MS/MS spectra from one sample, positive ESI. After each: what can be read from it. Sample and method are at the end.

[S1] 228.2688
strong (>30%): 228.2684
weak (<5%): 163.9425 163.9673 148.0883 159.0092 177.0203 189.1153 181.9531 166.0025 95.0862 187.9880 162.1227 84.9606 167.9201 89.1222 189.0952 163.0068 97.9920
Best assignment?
Ion formula probably C15H34N+. It comes off at 4.8 min.

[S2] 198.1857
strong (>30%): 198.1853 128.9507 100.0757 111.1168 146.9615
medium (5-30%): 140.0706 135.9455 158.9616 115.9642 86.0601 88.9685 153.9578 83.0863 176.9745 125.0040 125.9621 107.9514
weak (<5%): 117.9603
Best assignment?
Ion formula probably C12H24NO+. This spectrum alone may not be enough to confirm it. Some main peaks are unassigned, so the spectrum may be mixed. It comes off at 4.8 min.

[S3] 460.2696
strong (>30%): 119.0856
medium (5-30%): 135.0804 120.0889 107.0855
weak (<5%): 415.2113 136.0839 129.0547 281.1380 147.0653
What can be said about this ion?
Ion formula probably C26H38NO6+. A better scan would help confirm this. It comes off at 4.8 min.
Peaks: 135.0804 C9H11O+ | 119.0856 C9H11+ | 107.0855 C8H11+

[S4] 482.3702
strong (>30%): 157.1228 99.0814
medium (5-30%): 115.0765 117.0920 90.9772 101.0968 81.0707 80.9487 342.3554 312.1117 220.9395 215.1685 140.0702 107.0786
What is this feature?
Likely formula C24H48O8 ([M+NH4]+, ion C24H52NO8+). It comes off at 4.8 min.
Peaks: 157.1228 C9H17O2+ | 117.0920 C6H13O2+ | 101.0968 C6H13O+ | 99.0814 C6H11O+ | 81.0707 C6H9+
Candidates for C24H48O8 [M+NH4]+, with the chance of each: C=CCOCC(C)OCC(C)OCC(C)OCC(C)OCC(C)OCC(C)OCC(C)O (in silico): 18% | C=CCOC(C)COC(C)COC(C)COC(C)COC(C)COC(C)COC(C)CO (in silico): 3% | something else: 79%

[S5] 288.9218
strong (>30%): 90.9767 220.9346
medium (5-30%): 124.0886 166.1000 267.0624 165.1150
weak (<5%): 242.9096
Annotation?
Reads as inorganic or metal-containing ion. It comes off at 4.8 min.

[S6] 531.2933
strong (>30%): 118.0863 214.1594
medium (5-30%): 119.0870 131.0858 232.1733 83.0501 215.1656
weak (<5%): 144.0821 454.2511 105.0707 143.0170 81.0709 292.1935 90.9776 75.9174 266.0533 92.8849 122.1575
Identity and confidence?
Not annotated. It comes off at 4.8 min.

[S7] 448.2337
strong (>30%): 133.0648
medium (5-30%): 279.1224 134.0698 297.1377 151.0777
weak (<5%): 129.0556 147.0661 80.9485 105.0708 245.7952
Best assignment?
Likely formula C24H30O7 ([M+NH4]+, ion C24H34NO7+). It comes off at 4.8 min.
Peaks: 279.1224 C15H19O5+ (loss of C9H15NO2) | 133.0648 C9H9O+

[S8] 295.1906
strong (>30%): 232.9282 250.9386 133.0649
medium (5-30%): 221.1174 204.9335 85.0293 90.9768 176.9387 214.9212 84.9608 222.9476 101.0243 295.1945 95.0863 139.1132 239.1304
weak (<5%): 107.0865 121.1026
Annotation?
Ion formula probably C17H27O4+. This spectrum alone may not be enough to confirm it. Some main peaks are unassigned, so the spectrum may be mixed. It comes off at 4.8 min.

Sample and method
Species: Zea mays
MS platform: Q-Exactive
Preparation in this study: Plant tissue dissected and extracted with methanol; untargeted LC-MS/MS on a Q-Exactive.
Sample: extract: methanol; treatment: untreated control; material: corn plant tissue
Data set: Corn-Bacillus Interaction V
MassIVE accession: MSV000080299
